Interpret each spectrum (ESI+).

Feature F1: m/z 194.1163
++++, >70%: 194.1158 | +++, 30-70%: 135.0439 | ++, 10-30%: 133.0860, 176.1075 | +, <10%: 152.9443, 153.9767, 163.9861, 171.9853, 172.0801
Ion formula probably C11H16NO2+. Retention time: 338 s.

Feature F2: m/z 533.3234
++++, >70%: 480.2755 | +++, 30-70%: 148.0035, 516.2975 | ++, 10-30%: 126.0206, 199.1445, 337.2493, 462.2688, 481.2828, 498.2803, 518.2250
Tentatively taurohyocholic acid, CC(CCC(=O)NCCS(=O)(=O)O)C1CCC2C3C(O)C(O)C4CC(O)CCC4(C)C3CCC12C or a related isomer (C26H45NO7S, [M+NH4]+). Likely class: Steroids and steroid derivatives. Confidence 0.54. Retention time: 322 s.
Peak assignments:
126.0206 C2H8NO3S+
480.2755 C26H42NO5S+ (2 H2O + NH3 lost)
481.2828 C26H43NO5S+•
516.2975 C26H46NO7S+ (NH3 lost)

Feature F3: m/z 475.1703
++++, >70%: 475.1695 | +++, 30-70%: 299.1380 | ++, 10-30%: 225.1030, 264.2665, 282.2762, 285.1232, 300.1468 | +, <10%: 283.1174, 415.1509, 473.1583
Losses from the precursor: C6H8O6 to 299.1380. Retention time: 336 s.

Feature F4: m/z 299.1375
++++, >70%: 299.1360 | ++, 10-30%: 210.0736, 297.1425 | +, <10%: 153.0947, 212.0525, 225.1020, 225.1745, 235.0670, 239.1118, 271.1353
Ion formula probably C17H19N2O3+. Retention time: 314 s.

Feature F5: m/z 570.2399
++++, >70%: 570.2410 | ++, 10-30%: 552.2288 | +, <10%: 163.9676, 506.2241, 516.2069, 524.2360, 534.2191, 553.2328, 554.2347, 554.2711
Losses from the precursor: H2O to 552.2288, 2 H2O to 534.2191, 3 H2O to 516.2069, CH2O2 + H2O to 506.2241. Retention time: 331 s.

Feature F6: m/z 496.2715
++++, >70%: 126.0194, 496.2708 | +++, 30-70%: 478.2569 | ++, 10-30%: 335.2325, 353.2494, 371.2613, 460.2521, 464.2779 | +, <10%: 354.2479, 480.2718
C26H42NO6S+; most likely C26H41NO6S as [M+H]+. No structure assigned. Retention time: 337 s.

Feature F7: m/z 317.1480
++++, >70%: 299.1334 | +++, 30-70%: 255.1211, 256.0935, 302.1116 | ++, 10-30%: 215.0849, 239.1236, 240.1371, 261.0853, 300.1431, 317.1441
Ion formula probably C17H21N2O4+. Retention time: 306 s.

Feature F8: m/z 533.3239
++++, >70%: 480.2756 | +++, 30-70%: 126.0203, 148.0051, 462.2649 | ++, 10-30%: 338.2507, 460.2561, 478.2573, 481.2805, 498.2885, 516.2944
Likely Taurocholic acid, CC(CCC(=O)NCCS(=O)(=O)O)C1CCC2C3C(O)CC4CC(O)CCC4(C)C3CC(O)C12C or a close isomer (C26H45NO7S, [M+NH4]+). Confidence 0.76. Retention time: 321 s.
Structure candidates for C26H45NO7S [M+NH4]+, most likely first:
CC(CCC(=O)NCCS(=O)(=O)O)C1CCC2C3(O)CCC4CC(O)CCC4(C)C3CC(O)C12C, p=0.09
taurohyocholic acid, CC(CCC(=O)NCCS(=O)(=O)O)C1CCC2C3C(O)C(O)C4CC(O)CCC4(C)C3CCC12C, p=0.05
CC(CCC(=O)NCCS(=O)(=O)O)C1CCC2C3C(O)CC4CC(O)CCC4(C)C3(O)CCC12C, p=0.04
Taurocholic acid, CC(CCC(=O)NCCS(=O)(=O)O)C1CCC2C3C(O)CC4CC(O)CCC4(C)C3CC(O)C12C, p=0.03
something else, p=0.79
Peak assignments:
126.0203 C2H8NO3S+
148.0051 C4H6NO3S+
460.2561 C22H40N2O6S+•
462.2649 C26H40NO4S+ (H9NO3 lost)
480.2756 C26H42NO5S+ (2 H2O + NH3 lost)
516.2944 C26H46NO7S+ (NH3 lost)

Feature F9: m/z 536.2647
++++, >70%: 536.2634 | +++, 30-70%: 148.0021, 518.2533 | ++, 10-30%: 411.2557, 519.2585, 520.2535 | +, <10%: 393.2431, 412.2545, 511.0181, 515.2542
The ion is C26H43NNaO7S+. This scan alone may not settle the call. Confidence 0.94. Retention time: 337 s.
Peak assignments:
412.2545 C24H37NaO4+•
518.2533 C26H41NNaO6S+ (H2O lost)
536.2634 C26H43NNaO7S+ (precursor)

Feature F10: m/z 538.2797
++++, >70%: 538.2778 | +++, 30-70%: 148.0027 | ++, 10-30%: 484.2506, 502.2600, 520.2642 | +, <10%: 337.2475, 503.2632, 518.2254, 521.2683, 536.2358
C26H45NNaO7S+; most likely C26H45NO7S as [M+Na]+. No structure assigned. Likely class: Steroids and steroid derivatives. Confidence 0.97. Retention time: 322 s.
Structure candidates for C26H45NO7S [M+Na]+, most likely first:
taurohyocholic acid, CC(CCC(=O)NCCS(=O)(=O)O)C1CCC2C3C(O)C(O)C4CC(O)CCC4(C)C3CCC12C, p=0.30
CC(CCC(=O)NCCS(=O)(=O)O)C1CCC2C3C(O)CC4CC(O)CCC4(C)C3C(O)CC12C, p=0.04
CC(CCC(=O)NCCS(=O)(=O)O)C1CCC2C3CC(O)C4CC(O)CCC4(C)C3CC(O)C12C, p=0.04
something else, p=0.62
Peak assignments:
520.2642 C26H43NNaO6S+ (H2O lost)
538.2778 C26H45NNaO7S+ (precursor)

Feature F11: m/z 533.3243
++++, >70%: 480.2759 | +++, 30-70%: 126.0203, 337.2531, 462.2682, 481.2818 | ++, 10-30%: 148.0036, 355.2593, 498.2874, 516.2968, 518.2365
Tentatively taurohyocholic acid, CC(CCC(=O)NCCS(=O)(=O)O)C1CCC2C3C(O)C(O)C4CC(O)CCC4(C)C3CCC12C or a related isomer (C26H45NO7S, [M+NH4]+). Likely class: Steroids and steroid derivatives. Confidence 0.56. Retention time: 323 s.
Peak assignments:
126.0203 C2H8NO3S+
355.2593 C24H35O2+ (C2H14N2O5S lost)
480.2759 C26H42NO5S+ (2 H2O + NH3 lost)
498.2874 C26H44NO6S+ (H2O + NH3 lost)
516.2968 C26H46NO7S+ (NH3 lost)

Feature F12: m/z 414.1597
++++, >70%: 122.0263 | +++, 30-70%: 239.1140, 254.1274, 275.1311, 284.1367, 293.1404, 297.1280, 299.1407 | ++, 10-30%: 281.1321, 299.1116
No confident match or formula. Retention time: 314 s.

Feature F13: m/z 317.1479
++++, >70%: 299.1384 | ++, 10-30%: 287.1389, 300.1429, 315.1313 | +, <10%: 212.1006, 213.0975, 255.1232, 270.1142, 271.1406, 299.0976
Ion formula probably C17H21N2O4+. Confidence 0.63. Retention time: 341 s.
Peak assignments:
271.1406 C16H19N2O2+ (CH2O2 lost)
299.1384 C17H19N2O3+ (H2O lost)

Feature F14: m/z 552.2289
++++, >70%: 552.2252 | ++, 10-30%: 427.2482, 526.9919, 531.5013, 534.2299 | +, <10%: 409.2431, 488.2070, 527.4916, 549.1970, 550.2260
No annotation. Retention time: 338 s.

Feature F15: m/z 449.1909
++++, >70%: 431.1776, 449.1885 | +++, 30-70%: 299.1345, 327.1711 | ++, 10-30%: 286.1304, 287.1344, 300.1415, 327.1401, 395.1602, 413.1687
Losses from the precursor: H2O to 431.1776, 2 H2O to 413.1687. Retention time: 327 s.

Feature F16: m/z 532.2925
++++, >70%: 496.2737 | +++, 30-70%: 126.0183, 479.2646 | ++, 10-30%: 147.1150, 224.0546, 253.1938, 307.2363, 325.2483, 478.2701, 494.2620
Ion formula probably C26H46NO8S+. Retention time: 303 s.

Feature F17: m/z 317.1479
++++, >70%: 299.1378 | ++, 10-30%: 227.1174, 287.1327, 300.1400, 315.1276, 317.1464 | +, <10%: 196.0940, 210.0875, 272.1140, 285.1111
Ion formula probably C17H21N2O4+. Confidence 0.53. Retention time: 348 s.
Peak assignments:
196.0940 C10H14NO3+ (C7H7NO lost)
227.1174 C14H15N2O+ (C3H6O3 lost)
299.1378 C17H19N2O3+ (H2O lost)
317.1464 C17H21N2O4+ (precursor)

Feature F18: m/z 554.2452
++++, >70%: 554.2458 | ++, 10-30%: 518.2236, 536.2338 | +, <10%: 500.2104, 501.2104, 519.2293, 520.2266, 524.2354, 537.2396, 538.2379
Losses from the precursor: H2O to 536.2338, 2 H2O to 518.2236, 3 H2O to 500.2104. Tentative formulas, best first: C27H37N3NaO8+ 0.50. Top candidate: [M+Na]+ of C27H37N3O8. Under C27H37N3NaO8+: peaks explained: 536.2338 C27H35N3NaO7+, 524.2354 C26H35N3NaO7+. Retention time: 319 s.

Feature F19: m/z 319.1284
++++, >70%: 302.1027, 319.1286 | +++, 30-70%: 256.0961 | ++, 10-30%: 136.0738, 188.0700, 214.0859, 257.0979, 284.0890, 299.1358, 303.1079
The ion is C16H19N2O5+. Confidence 0.98. Retention time: 306 s.
Peak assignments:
136.0738 C8H10NO+ (C8H9NO4 lost)
188.0700 C11H10NO2+ (C5H9NO3 lost)
214.0859 C13H12NO2+ (C3H7NO3 lost)
256.0961 C15H14NO3+ (CH5NO2 lost)
284.0890 C16H14NO4+ (H2O + NH3 lost)
319.1286 C16H19N2O5+ (precursor)

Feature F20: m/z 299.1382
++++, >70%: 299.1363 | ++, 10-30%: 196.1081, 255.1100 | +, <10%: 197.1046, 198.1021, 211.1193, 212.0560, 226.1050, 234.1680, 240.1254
Ion formula probably C17H19N2O3+. Retention time: 349 s.

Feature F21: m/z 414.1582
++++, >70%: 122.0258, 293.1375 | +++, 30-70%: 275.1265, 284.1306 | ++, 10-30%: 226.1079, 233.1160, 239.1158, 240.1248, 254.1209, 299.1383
No confident match or formula. Retention time: 312 s.

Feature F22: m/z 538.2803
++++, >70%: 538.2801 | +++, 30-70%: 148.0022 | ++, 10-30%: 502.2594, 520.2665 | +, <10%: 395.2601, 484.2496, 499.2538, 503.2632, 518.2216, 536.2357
C26H45NNaO7S+; most likely C26H45NO7S as [M+Na]+. No structure assigned. Likely class: Steroids and steroid derivatives. Confidence 0.95. Retention time: 325 s.
Structure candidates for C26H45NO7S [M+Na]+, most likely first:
taurohyocholic acid, CC(CCC(=O)NCCS(=O)(=O)O)C1CCC2C3C(O)C(O)C4CC(O)CCC4(C)C3CCC12C, p=0.30
CC(CCC(=O)NCCS(=O)(=O)O)C1CCC2C3C(O)CC4CC(O)CCC4(C)C3C(O)CC12C, p=0.04
CC(CCC(=O)NCCS(=O)(=O)O)C1CCC2C3CC(O)C4CC(O)CCC4(C)C3CC(O)C12C, p=0.04
something else, p=0.62
Peak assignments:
395.2601 C23H39O3S+ (C3H6NNaO4 lost)
520.2665 C26H43NNaO6S+ (H2O lost)
538.2801 C26H45NNaO7S+ (precursor)

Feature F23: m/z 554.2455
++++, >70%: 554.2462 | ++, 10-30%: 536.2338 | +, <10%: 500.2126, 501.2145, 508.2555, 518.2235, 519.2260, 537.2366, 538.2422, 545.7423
Losses from the precursor: H2O to 536.2338, 2 H2O to 518.2235, 3 H2O to 500.2126. Retention time: 326 s.

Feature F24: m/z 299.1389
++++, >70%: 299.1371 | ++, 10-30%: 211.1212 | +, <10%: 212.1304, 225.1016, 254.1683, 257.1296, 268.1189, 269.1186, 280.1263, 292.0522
The ion is C17H19N2O3+. This scan alone may not settle the call. Retention time: 318 s.

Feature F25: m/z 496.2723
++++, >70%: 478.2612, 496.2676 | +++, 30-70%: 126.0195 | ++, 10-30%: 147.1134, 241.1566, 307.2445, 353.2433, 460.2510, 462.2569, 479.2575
Ion formula probably C26H42NO6S+. Likely class: Steroids and steroid derivatives. Confidence 0.79. Retention time: 330 s.
Peak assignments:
241.1566 C17H21O+
353.2433 C24H33O2+ (C2H9NO4S lost)
460.2510 C26H38NO4S+ (2 H2O lost)
478.2612 C26H40NO5S+ (H2O lost)
496.2676 C26H42NO6S+ (precursor)

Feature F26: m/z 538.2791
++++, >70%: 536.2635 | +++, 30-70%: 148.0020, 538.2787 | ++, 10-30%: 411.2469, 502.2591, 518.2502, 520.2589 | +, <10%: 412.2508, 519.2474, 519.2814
C26H45NNaO7S+; most likely C26H45NO7S as [M+Na]+. No structure assigned. Retention time: 328 s.

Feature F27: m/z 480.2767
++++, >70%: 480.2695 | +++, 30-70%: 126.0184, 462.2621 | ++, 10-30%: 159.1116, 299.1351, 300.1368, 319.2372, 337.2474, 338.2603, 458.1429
Losses from the precursor: H2O to 462.2621. Fragments with one fitting formula: 126.0184 C5H4NO3+. Retention time: 321 s.

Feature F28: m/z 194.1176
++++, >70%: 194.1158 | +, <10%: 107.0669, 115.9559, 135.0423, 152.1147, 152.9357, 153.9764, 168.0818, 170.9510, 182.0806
Ion formula probably C11H16NO2+. This scan alone may not settle the call. Retention time: 337 s.

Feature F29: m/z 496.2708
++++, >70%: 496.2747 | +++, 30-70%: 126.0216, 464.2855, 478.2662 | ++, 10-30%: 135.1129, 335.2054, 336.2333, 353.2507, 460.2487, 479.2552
Losses from the precursor: 2 H2O to 460.2487. Retention time: 338 s.

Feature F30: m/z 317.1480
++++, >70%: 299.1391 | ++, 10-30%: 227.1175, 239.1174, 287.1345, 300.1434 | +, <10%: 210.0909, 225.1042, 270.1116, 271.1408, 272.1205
C17H21N2O4+; most likely C17H20N2O4 as [M+H]+. No structure assigned. Retention time: 340 s.

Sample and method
Species: Mus musculus
Acquired on: Bruker impact HD (Q-TOF)
Preparation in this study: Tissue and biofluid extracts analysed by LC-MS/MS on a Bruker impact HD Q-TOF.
Time: embryonic day 17.5
Study: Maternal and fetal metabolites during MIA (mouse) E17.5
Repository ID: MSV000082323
